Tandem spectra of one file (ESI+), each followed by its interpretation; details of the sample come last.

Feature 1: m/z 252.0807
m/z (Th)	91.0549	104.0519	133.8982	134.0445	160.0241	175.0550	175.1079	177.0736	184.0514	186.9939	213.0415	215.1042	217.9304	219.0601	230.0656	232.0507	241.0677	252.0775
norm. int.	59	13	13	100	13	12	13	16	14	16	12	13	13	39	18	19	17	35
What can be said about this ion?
Fragments with one fitting formula: 91.0549 C7H7+. Commonly read as 91.0549 (benzyl or tropylium), though other structures fit. RT 104 s.

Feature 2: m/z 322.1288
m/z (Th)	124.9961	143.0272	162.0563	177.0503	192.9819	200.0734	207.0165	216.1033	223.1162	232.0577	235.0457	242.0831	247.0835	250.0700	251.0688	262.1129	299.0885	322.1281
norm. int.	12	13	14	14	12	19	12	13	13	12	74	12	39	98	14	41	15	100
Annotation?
Unknown. RT 109 s.

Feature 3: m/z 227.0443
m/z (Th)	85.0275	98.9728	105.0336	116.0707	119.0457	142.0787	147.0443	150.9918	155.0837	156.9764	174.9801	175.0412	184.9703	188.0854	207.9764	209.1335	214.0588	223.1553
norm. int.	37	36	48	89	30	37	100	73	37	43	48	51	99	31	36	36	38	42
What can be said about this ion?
Fragments with one fitting formula: 116.0707 C5H10NO2+. RT 82 s.

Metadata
Sample origin: Citrus sinensis
Instrument: maXis 4G
Preparation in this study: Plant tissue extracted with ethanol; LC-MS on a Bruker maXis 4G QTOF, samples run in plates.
Genotype: rootstock: Swingle
Material: Roots
Strain: Valencia
Hlb disease rating: 4
Health: Sick
Project: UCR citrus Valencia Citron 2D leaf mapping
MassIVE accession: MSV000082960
